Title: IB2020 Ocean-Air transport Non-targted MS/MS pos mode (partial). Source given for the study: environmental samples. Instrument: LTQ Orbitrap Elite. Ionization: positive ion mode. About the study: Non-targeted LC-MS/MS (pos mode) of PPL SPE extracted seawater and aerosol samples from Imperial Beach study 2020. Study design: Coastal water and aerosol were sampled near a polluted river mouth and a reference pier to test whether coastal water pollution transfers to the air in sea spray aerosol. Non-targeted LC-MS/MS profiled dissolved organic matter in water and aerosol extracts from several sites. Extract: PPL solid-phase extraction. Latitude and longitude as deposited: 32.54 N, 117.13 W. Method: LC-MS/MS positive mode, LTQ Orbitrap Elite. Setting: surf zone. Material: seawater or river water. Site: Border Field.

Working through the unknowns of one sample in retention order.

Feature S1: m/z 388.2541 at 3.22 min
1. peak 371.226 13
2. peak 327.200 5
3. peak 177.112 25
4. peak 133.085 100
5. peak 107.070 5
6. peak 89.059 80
[M+NH4]+ of C16H34O9, probably Octaethylene glycol, OCCOCCOCCOCCOCCOCCOCCOCCO. Class: Organooxygen compounds. Confidence 0.90.
Candidates for C16H34O9 [M+NH4]+, with the chance of each: Octaethylene glycol, OCCOCCOCCOCCOCCOCCOCCOCCO 0.90 | something else 0.10
Assigned peaks: 89.059: C4H9O2+ (*CCOCCO) | 107.070: C4H11O3+ (*OCCOCCO) | 133.085: C6H13O3+ (*CCOCCOCCO) | 177.112: C8H17O4+ (*CCOCCOCCOCCO) | 327.200: C14H31O8+ (*OCCOCCOCCOCCOCCOCCOCCO) | 371.226: C16H35O9+ loss of NH3

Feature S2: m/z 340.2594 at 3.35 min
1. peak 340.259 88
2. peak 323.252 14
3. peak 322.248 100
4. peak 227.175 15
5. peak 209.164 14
[M+H]+ of C18H33N3O3, probably O=C1CCCCCNC(=O)CCCCCNC(=O)CCCCCN1. Class: Lactams. Confidence 0.75.
Candidates for C18H33N3O3 [M+H]+, with the chance of each: O=C1CCCCCNC(=O)CCCCCNC(=O)CCCCCN1 0.75 | something else 0.25
Assigned peaks: 209.164: C12H21N2O+ loss of C6H13NO2 | 227.175: C12H23N2O2+ loss of C6H11NO | 322.248: C18H32N3O2+ loss of H2O | 340.259: C18H34N3O3+ precursor

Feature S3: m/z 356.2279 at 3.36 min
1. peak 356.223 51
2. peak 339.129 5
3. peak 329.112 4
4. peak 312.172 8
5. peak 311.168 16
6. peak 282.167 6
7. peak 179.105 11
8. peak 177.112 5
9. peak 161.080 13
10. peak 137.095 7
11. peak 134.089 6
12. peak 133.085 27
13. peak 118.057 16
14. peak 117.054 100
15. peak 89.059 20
Formula candidates: C15H34NO8+ (score 0.52, explains 60%). If C15H34NO8+: fragment formulas: 311.168 C13H27O8+, 179.105 C11H15O2+, 177.112 C8H17O4+, 161.080 C7H13O4+, 137.095 C9H13O+, 133.085 C6H13O3+, 117.054 C5H9O3+, 89.059 C4H9O2+. Neutral losses: C2H7N to 311.168.

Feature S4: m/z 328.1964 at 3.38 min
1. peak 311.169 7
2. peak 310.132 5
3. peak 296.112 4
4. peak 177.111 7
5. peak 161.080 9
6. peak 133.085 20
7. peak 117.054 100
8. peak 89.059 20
[M+NH4]+ of C13H26O8, probably COC(=O)COCCOCCOCCOCCOCCO. Class: Carboxylic acids and derivatives. Confidence 0.72.
Candidates for C13H26O8 [M+NH4]+, with the chance of each: COC(=O)COCCOCCOCCOCCOCCO 0.72 | something else 0.28
Assigned peaks: 89.059: C4H9O2+ (*CCOCCO) | 117.054: C5H9O3+ | 133.085: C6H13O3+ (*CCOCCOCCO) | 161.080: C7H13O4+ loss of C6H17NO4 | 177.111: C8H17O4+ (*CCOCCOCCOCCO) | 311.169: C13H27O8+ loss of NH3

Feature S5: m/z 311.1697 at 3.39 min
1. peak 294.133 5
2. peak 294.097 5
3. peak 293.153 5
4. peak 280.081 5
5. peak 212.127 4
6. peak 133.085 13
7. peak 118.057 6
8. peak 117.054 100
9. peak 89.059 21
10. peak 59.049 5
Tentatively COC(=O)COCCOCCOCCOCCOCCO (C13H26O8, [M+H]+). Class: Carboxylic acids and derivatives. Confidence 0.61.
Candidates for C13H26O8 [M+H]+, with the chance of each: COC(=O)COCCOCCOCCOCCOCCO 0.61 | something else 0.39
Assigned peaks: 59.049: C3H7O+ | 89.059: C4H9O2+ | 117.054: C5H9O3+ loss of C8H18O5 | 133.085: C6H13O3+ loss of C7H14O5

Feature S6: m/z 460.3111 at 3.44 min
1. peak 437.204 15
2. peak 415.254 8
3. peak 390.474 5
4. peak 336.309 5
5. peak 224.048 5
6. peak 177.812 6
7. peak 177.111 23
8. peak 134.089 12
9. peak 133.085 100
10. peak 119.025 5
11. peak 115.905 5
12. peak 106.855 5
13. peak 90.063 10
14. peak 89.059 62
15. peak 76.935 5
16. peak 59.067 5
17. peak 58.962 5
Likely formula C20H42O10 ([M+NH4]+, ion C20H46NO10+). This scan alone may not settle the call. Confidence 0.73.
Candidates for C20H42O10 [M+NH4]+, with the chance of each: OCCOCCOCCOCCOCCCCOCCOCCOCCOCCO 0.26 | PEG-10EO, CCOCCOCCOCCOCCOCCOCCOCCOCCOCCO 0.07 | something else 0.67
Assigned peaks: 89.059: C4H9O2+ | 133.085: C6H13O3+ | 177.111: C8H17O4+

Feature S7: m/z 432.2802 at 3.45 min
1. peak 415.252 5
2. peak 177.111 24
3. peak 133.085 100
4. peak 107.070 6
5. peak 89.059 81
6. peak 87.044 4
[M+NH4]+ of C18H38O10, probably Nonaethylene glycol, OCCOCCOCCOCCOCCOCCOCCOCCOCCO. Class: Organooxygen compounds. Confidence 0.88.
Candidates for C18H38O10 [M+NH4]+, with the chance of each: Nonaethylene glycol, OCCOCCOCCOCCOCCOCCOCCOCCOCCO 0.88 | something else 0.12
Assigned peaks: 87.044: C4H7O2+ | 89.059: C4H9O2+ (*CCOCCO) | 107.070: C4H11O3+ (*OCCOCCO) | 133.085: C6H13O3+ (*CCOCCOCCO) | 177.111: C8H17O4+ (*CCOCCOCCOCCO) | 415.252: C18H39O10+ loss of NH3

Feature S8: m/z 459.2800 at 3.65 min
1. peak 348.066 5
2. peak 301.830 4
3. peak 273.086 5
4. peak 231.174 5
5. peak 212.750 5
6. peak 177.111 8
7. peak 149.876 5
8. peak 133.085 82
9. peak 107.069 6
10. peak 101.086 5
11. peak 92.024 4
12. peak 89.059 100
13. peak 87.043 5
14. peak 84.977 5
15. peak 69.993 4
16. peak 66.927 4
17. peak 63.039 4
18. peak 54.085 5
Tentatively decaethylene glycol, OCCOCCOCCOCCOCCOCCOCCOCCOCCOCCO (C20H42O11, [M+H]+). Class: Organooxygen compounds. Confidence 0.68.
Candidates for C20H42O11 [M+H]+, with the chance of each: decaethylene glycol, OCCOCCOCCOCCOCCOCCOCCOCCOCCOCCO 0.68 | something else 0.32
Assigned peaks: 87.043: C4H7O2+ | 89.059: C4H9O2+ | 107.069: C4H11O3+ | 133.085: C6H13O3+ | 177.111: C8H17O4+ | 231.174: C16H23O+

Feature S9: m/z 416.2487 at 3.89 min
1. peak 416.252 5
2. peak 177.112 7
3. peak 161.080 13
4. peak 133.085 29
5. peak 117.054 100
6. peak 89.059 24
[M+NH4]+ of C17H34O10, probably COC(=O)COCCOCCOCCOCCOCCOCCOCCO. Class: Carboxylic acids and derivatives. Confidence 0.70.
Candidates for C17H34O10 [M+NH4]+, with the chance of each: COC(=O)COCCOCCOCCOCCOCCOCCOCCO 0.70 | O=C(O)CCOCCOCCOCCOCCOCCOCCOCCO 0.04 | something else 0.26
Assigned peaks: 89.059: C4H9O2+ (*CCOCCO) | 117.054: C5H9O3+ | 133.085: C6H13O3+ (*CCOCCOCCO) | 161.080: C7H13O4+ | 177.112: C8H17O4+ (*CCOCCOCCOCCO) | 416.252: C17H38NO10+ precursor

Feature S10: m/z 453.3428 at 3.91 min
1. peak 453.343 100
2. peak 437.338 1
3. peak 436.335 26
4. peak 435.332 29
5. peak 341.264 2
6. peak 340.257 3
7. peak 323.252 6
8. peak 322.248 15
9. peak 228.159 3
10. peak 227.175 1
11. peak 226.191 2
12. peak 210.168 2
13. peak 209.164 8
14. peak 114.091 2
Tentatively O=C1CCCCCNC(=O)CCCCCNC(=O)CCCCCNC(=O)CCCCCN1 (C24H44N4O4, [M+H]+). Class: Lactams. Confidence 0.65.
Candidates for C24H44N4O4 [M+H]+, with the chance of each: O=C1CCCCCNC(=O)CCCCCNC(=O)CCCCCNC(=O)CCCCCN1 0.65 | something else 0.35
Assigned peaks: 114.091: C6H12NO+ | 209.164: C12H21N2O+ | 226.191: C12H24N3O+ | 227.175: C12H23N2O2+ | 228.159: C12H22NO3+ | 322.248: C18H32N3O2+ loss of C6H13NO2 | 340.257: C18H34N3O3+ loss of C6H11NO | 435.332: C24H43N4O3+ loss of H2O | 453.343: C24H45N4O4+ precursor

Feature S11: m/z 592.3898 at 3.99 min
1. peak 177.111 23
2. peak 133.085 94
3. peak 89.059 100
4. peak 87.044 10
Likely formula C26H54O13 ([M+NH4]+, ion C26H58NO13+). Class: Organooxygen compounds. Confidence 0.75.
Candidates for C26H54O13 [M+NH4]+, with the chance of each: CCOCCOCCOCCOCCOCCOCCOCCOCCOCCOCCOCCOCCO 0.43 | OCCOCCOCCOCCOCCOCCCCOCCOCCOCCOCCOCCOCCO 0.05 | something else 0.52
Assigned peaks: 87.044: C4H7O2+ | 89.059: C4H9O2+ | 133.085: C6H13O3+ | 177.111: C8H17O4+

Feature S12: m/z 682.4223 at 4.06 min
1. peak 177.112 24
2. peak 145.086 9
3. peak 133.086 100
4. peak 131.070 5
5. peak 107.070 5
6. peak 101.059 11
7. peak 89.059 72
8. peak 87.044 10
Likely formula C29H60O16 ([M+NH4]+, ion C29H64NO16+). Confidence 0.79.
Candidates for C29H60O16 [M+NH4]+, with the chance of each: OCCOCCOCCOCCOCCOCCOCCOCC(O)COCCOCCOCCOCCOCCOCCO (in silico) 0.09 | COC(O)COCCOCCOCCOCCOCCOCCOCCOCCOCCOCCOCCOCCOCCO 0.05 | OCCOCCOCCOCCOCCOCCOCC(O)CC(O)COCCOCCOCCOCCOCCOCCO (in silico) 0.03 | something else 0.83
Assigned peaks: 87.044: C4H7O2+ | 89.059: C4H9O2+ | 101.059: C5H9O2+ | 107.070: C4H11O3+ | 131.070: C6H11O3+ | 133.086: C6H13O3+ | 145.086: C7H13O3+ | 177.112: C8H17O4+

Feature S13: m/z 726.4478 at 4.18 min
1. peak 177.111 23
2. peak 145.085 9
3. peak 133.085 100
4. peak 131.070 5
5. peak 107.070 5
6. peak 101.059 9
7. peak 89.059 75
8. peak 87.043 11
Likely formula C31H64O17 ([M+NH4]+, ion C31H68NO17+). Class: Glycerolipids. Confidence 0.81.
Candidates for C31H64O17 [M+NH4]+, with the chance of each: OCCOCCOCCOCCOCCOCCOCCOCC(O)COCCOCCOCCOCCOCCOCCOCCO (in silico) 0.07 | OCCOCCOCCOCCOCCOCCOCCOCCOCC(O)COCCOCCOCCOCCOCCOCCO (in silico) 0.03 | something else 0.90
Assigned peaks: 87.043: C4H7O2+ | 89.059: C4H9O2+ | 101.059: C5H9O2+ | 107.070: C4H11O3+ | 131.070: C6H11O3+ | 133.085: C6H13O3+ | 145.085: C7H13O3+ | 177.111: C8H17O4+

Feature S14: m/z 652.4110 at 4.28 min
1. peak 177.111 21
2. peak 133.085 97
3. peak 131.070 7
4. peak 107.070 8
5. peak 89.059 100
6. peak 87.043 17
[M+NH4]+ of C28H58O15, probably HO-PEG14-OH, OCCOCCOCCOCCOCCOCCOCCOCCOCCOCCOCCOCCOCCOCCO. Confidence 0.85.
Candidates for C28H58O15 [M+NH4]+, with the chance of each: HO-PEG14-OH, OCCOCCOCCOCCOCCOCCOCCOCCOCCOCCOCCOCCOCCOCCO 0.85 | something else 0.15
Assigned peaks: 87.043: C4H7O2+ | 89.059: C4H9O2+ (*CCOCCO) | 107.070: C4H11O3+ (*OCCOCCO) | 131.070: C6H11O3+ | 133.085: C6H13O3+ (*CCOCCOCCO) | 177.111: C8H17O4+ (*CCOCCOCCOCCO)

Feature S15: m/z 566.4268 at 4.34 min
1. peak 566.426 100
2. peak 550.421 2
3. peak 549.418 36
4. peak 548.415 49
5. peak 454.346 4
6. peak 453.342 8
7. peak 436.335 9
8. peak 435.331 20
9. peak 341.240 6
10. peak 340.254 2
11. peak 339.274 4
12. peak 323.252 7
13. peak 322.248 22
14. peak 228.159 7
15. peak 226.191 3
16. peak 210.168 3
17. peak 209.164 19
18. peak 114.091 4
Likely formula C30H55N5O5 ([M+H]+, ion C30H56N5O5+). Confidence 0.85.
Candidates for C30H55N5O5 [M+H]+, with the chance of each: O=C1CCCCCNC(=O)CCCCCNC(=O)CCCCCNC(=O)CCCCCNC(=O)CCCCCN1 0.45 | something else 0.55
Assigned peaks: 114.091: C6H12NO+ | 209.164: C12H21N2O+ | 226.191: C12H24N3O+ | 228.159: C12H22NO3+ | 322.248: C18H32N3O2+ | 339.274: C18H35N4O2+ | 340.254: C13H34N5O5+ | 341.240: C16H31N5O3+• | 435.331: C24H43N4O3+ loss of C6H13NO2 | 453.342: C24H45N4O4+ loss of C6H11NO | 548.415: C30H54N5O4+ loss of H2O | 566.426: C30H56N5O5+ precursor

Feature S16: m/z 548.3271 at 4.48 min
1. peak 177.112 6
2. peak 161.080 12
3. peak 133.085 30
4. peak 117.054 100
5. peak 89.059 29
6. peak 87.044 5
[M+NH4]+ of C23H46O13, probably COC(=O)COCCOCCOCCOCCOCCOCCOCCOCCOCCOCCO. Confidence 0.73.
Candidates for C23H46O13 [M+NH4]+, with the chance of each: COC(=O)COCCOCCOCCOCCOCCOCCOCCOCCOCCOCCO 0.73 | O=C(O)CCOCCOCCOCCOCCOCCOCCOCCOCCOCCOCCO 0.04 | something else 0.23
Assigned peaks: 87.044: C4H7O2+ | 89.059: C4H9O2+ (*CCOCCO) | 117.054: C5H9O3+ | 133.085: C6H13O3+ (*CCOCCOCCO) | 161.080: C7H13O4+ | 177.112: C8H17O4+ (*CCOCCOCCOCCO)

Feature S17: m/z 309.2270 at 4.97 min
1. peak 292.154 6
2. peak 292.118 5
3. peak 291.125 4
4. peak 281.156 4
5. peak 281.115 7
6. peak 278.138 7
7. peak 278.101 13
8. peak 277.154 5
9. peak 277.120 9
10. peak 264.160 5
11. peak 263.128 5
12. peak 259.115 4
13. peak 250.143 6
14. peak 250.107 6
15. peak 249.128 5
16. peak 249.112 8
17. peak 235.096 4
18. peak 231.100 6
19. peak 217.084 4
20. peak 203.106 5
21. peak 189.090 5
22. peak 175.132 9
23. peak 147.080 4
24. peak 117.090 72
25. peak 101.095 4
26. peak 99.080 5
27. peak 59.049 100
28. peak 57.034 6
Tentatively PPG (5), CC(O)COC(C)COC(C)COC(C)COC(C)CO or a related isomer (C15H32O6, [M+H]+). This scan alone may not settle the call. Confidence 0.69.
Candidates for C15H32O6 [M+H]+, with the chance of each: PPG (5), CC(O)COC(C)COC(C)COC(C)COC(C)CO 0.41 | CC(O)COC(C)COCC(C)OCC(C)OCC(C)O 0.08 | something else 0.51
Assigned peaks: 57.034: C3H5O+ | 59.049: C3H7O+ | 99.080: C6H11O+ | 101.095: C6H13O+ | 117.090: C6H13O2+ loss of C9H20O4 | 147.080: C10H11O+ loss of C5H22O5 | 175.132: C9H19O3+ loss of C6H14O3

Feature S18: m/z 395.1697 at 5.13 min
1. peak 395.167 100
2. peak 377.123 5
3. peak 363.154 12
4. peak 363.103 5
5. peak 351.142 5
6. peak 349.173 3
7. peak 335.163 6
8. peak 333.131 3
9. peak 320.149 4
The ion is C20H27O8+. This scan alone may not settle the call.

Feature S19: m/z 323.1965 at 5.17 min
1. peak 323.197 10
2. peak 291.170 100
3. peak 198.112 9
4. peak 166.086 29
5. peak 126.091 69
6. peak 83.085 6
The ion is C17H27N2O4+. This scan alone may not settle the call. Confidence 0.94.
Assigned peaks: 83.085: C6H11+ | 126.091: C7H12NO+ loss of C10H15NO3 | 166.086: C9H12NO2+ loss of C8H15NO2 | 198.112: C10H16NO3+ loss of C7H11NO | 291.170: C16H23N2O3+ loss of CH4O | 323.197: C17H27N2O4+ precursor
